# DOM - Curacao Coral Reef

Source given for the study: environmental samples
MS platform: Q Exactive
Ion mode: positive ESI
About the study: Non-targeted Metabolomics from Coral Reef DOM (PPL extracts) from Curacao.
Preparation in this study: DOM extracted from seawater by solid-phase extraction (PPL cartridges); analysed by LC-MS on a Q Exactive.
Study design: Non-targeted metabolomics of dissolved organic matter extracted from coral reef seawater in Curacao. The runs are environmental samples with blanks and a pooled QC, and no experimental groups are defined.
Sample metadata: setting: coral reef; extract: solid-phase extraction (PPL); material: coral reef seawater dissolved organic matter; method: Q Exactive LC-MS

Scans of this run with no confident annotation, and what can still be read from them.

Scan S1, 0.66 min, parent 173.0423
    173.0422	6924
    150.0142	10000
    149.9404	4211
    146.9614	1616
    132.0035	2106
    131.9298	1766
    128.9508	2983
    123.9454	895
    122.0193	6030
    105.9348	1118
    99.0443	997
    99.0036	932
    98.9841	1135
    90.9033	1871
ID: No formula scored well. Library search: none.

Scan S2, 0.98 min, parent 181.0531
    181.0516	756 [C6H13O4S+ precursor]
    164.0703	174
    163.0864	302
    149.0267	886 [C5H9O3S+ (loss of CH4O)]
    139.0865	346
    135.0474	1628 [C5H11O2S+ (loss of CH2O2)]
    123.0804	9165
    121.1011	144
    117.0546	10000 [C5H9O3+ (loss of CH4OS)]
    111.9683	293
    107.0338	365
    89.0598	1633 [C4H9O2+ (loss of C2H4O2S)]
    89.0234	2389 [C3H5O3+ (loss of C3H8OS)]
    85.0285	3643 [C4H5O2+ (loss of C2H8O2S)]
ID: C6H13O4S+; most likely C6H12O4S as [M+H]+. No structure assigned. Confidence 0.88.

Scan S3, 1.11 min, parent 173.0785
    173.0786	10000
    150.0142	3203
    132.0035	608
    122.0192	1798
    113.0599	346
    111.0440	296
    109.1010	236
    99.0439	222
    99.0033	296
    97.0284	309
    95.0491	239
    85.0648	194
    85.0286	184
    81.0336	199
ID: Ion formula probably C6H14NaO4+.

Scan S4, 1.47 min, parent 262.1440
    262.1443	10000 [C15H20NO3+ precursor]
    244.1355	349
    244.0959	138
    218.1176	96 [C13H16NO2+ (loss of C2H4O)]
    216.1381	104 [C14H18NO+ (loss of CH2O2)]
    216.1028	113 [C13H14NO2+ (loss of C2H6O)]
    202.1233	112 [C13H16NO+ (loss of C2H4O2)]
    200.1069	135 [C13H14NO+ (loss of C2H6O2)]
    184.0972	115 [C9H14NO3+ (loss of C6H6)]
    170.0818	106 [C8H12NO3+ (loss of C7H8)]
    141.0552	92 [C7H9O3+]
    126.0551	110 [C6H8NO2+]
    112.0754	104 [C6H10NO+]
    110.0599	84 [C6H8NO+]
ID: The ion is C15H20NO3+. This scan alone may not settle the call. Confidence 0.97.

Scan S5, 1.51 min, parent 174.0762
    174.0774	848 [C7H12NO4+ precursor]
    156.0655	907 [C7H10NO3+ (loss of H2O)]
    142.0499	3369 [C6H8NO3+ (loss of CH4O)]
    132.0655	10000 [C5H10NO3+ (loss of C2H2O)]
    128.0706	2175 [C6H10NO2+ (loss of CH2O2)]
    118.0500	217
    114.0551	1013 [C5H8NO2+ (loss of C2H4O2)]
    100.0393	4229 [C4H6NO2+ (loss of C3H6O2)]
    98.0600	125
    96.0444	1025 [C5H6NO+ (loss of C2H6O3)]
    88.0757	416 [C4H10NO+ (loss of C3H2O3)]
    86.0602	593 [C4H8NO+ (loss of C3H4O3)]
    83.0129	217
    82.0290	316
ID: C7H12NO4+; most likely C7H11NO4 as [M+H]+. No structure assigned. Confidence 0.90.

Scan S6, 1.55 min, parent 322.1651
    322.1654	10000 [C17H24NO5+ precursor]
    305.1150	147
    304.1573	236
    304.1241	298
    287.0753	133
    278.1747	133 [C16H24NO3+ (loss of CO2)]
    190.0853	118
    181.1062	154 [C7H17O5+]
    176.0920	116 [C7H14NO4+]
    166.1228	848 [C10H16NO+]
    162.1130	125 [C7H16NO3+]
    116.0710	114 [C5H10NO2+]
    100.0752	114 [C5H10NO+]
    83.0493	155 [C5H7O+]
ID: Ion formula probably C17H24NO5+. Confidence 0.57.

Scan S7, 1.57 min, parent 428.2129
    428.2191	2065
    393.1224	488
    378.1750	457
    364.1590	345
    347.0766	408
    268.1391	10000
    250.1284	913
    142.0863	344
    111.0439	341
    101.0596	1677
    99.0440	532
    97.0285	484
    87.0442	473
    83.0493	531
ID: Tentative formulas, best first: C17H34NO11+ (85% of fragment height). Top candidate: [M+NH4]+ of C17H30O11. If C17H34NO11+: assigned ions: 378.1750 C16H28NO9+, 268.1391 C10H22NO7+, 250.1284 C10H20NO6+, 101.0596 C5H9O2+, 99.0440 C5H7O2+, 97.0285 C5H5O2+, 87.0442 C4H7O2+, 83.0493 C5H7O+. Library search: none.

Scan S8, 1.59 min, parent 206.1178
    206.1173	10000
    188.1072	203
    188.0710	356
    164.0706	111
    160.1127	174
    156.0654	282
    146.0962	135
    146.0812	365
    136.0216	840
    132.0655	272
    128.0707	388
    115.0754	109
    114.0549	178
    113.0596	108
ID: Ion formula probably C12H16NO2+.
